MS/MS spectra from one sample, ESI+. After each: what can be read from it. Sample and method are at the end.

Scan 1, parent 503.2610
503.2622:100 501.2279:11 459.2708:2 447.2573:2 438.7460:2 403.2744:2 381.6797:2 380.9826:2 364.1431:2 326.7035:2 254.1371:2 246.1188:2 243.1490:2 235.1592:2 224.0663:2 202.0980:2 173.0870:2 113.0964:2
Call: Best ion formula, uncertain: C26H40NaO8+. This scan alone may not settle the call. Retention 219 s.

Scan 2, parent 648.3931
646.8837:7 638.3812:7 503.2832:13[C25H43O10+] 341.1492:8 310.2029:7 265.1658:30[C15H23NO3+•] 263.1462:9 243.1523:25 221.1405:14[C13H19NO2+•] 217.1048:7 178.1138:10 177.1146:22[C11H15NO+•] 161.1160:8[C8H17O3+] 155.0972:15 133.0862:100[C6H13O3+] 124.0831:9 117.0894:8 89.0575:39
Call: Best ion formula, uncertain: C32H58NO12+. Retention 221 s.

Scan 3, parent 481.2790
481.2775:72[precursor] 463.2701:25[C26H39O7+ loss of H2O] 446.2624:23 445.2571:59[C26H37O6+ loss of 2 H2O] 427.2413:22 409.2376:19[C26H33O4+ loss of H8O4] 405.2270:27[C23H33O6+ loss of C3H8O2] 403.2472:24[C24H35O5+ loss of C2H6O3] 387.2162:35[C23H31O5+ loss of C3H10O3] 385.2340:27[C24H33O4+ loss of C2H8O4] 375.2521:100[C23H35O4+] 369.2057:29[C23H29O4+] 357.2418:23[C23H33O3+] 345.2062:20[C21H29O4+] 339.2289:20 327.1963:18 316.2344:21 315.2307:59[C21H31O2+]
Call: Likely formula C26H40O8 ([M+H]+, ion C26H41O8+). Retention 220 s.

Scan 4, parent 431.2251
431.2249:100[precursor] 331.2010:2 309.1861:2 221.1408:4 177.1109:5[C8H17O4+] 168.1026:3 155.1008:2 146.0938:4 135.0928:2 133.0852:12[C6H13O3+] 133.0115:2[C2H6NaO5+] 131.0705:2[C6H11O3+] 124.0777:3 102.0655:5 89.0591:17[C4H9O2+] 87.0423:3 80.0536:5 75.0326:2
Call: Likely formula C19H36O9 ([M+Na]+, ion C19H36NaO9+). This ion alone may not settle the call. Retention 220 s.

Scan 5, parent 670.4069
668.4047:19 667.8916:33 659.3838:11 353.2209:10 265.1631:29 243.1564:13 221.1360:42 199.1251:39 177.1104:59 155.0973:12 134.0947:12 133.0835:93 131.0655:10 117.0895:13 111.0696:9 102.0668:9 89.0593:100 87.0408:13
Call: By mass alone: 89.0593 C4H9O2+. Retention 221 s.

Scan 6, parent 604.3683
602.3541:7 601.8619:20 601.3215:8 593.3405:8 287.1787:9[C22H23+] 265.1608:16 254.1452:6 243.1512:26 221.1381:53[C10H21O5+] 199.1233:30 177.1110:80[C8H17O4+] 155.0985:14 133.0849:100[C6H13O3+] 131.0685:7 124.0812:12 102.0662:7 89.0582:74 87.0430:13[C4H7O2+]
Call: Best ion formula, uncertain: C30H54NO11+. This scan alone may not settle the call. Retention 216 s.

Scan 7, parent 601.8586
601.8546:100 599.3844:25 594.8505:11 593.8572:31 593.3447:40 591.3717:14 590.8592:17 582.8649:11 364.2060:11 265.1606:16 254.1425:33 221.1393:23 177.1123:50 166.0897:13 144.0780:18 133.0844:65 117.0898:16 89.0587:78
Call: By mass alone: 89.0587 C4H9O2+. Retention 214 s.

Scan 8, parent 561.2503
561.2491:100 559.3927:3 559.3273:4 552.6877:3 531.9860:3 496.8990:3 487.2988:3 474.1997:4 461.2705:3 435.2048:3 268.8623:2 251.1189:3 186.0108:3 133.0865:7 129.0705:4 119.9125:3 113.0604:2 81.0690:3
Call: Best ion formula, uncertain: C24H42NaO13+. This ion alone may not settle the call. Retention 217 s.

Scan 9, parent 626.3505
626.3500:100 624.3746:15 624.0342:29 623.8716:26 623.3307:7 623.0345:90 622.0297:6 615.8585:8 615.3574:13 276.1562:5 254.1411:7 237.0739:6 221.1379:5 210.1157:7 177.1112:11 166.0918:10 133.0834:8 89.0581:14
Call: Best ion formula, uncertain: C30H53NNaO11+. This ion alone may not settle the call. Retention 216 s.

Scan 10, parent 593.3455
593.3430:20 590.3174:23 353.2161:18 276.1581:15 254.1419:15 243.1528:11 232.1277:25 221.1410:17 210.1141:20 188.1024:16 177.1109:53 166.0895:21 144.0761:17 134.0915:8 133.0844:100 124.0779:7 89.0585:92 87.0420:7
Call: By mass alone: 144.0761 C5H10N3O2+, 89.0585 C4H9O2+. Retention 215 s.

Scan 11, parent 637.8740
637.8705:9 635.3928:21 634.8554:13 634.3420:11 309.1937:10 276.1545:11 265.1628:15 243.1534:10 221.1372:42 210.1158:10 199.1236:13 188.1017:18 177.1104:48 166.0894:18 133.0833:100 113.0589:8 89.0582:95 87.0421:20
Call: Not annotated. Retention 218 s.

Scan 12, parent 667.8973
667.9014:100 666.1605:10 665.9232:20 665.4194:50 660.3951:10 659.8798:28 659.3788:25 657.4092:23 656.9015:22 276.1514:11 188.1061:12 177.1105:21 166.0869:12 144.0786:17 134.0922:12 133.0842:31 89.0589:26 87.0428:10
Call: By mass alone: 166.0869 C9H12NO2+, 89.0589 C4H9O2+, 87.0428 C4H7O2+. Retention 220 s.

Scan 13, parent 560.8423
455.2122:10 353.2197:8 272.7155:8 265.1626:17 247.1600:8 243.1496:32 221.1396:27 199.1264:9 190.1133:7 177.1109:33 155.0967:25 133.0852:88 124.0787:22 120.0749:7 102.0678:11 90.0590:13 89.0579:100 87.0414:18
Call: Not annotated. Retention 214 s.

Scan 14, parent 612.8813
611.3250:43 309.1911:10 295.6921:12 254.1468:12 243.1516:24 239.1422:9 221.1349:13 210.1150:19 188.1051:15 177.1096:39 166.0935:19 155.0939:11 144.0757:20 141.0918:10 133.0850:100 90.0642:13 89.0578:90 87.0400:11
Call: By mass alone: 144.0757 C5H10N3O2+, 141.0918 C8H13O2+. Retention 217 s.

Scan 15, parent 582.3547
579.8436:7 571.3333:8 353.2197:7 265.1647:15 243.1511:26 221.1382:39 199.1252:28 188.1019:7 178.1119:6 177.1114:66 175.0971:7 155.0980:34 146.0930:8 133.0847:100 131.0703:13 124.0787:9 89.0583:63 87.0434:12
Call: By mass alone: 131.0703 C6H11O3+, 87.0434 C4H7O2+. Retention 215 s.

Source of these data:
Sample origin: Homo sapiens
Mass spectrometer: maXis
Study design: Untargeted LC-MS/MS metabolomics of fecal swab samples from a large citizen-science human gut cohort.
Material: feces
Clinical group: healthy
Extract: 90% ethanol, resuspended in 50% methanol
Project: AmericanGut3K dataset
MassIVE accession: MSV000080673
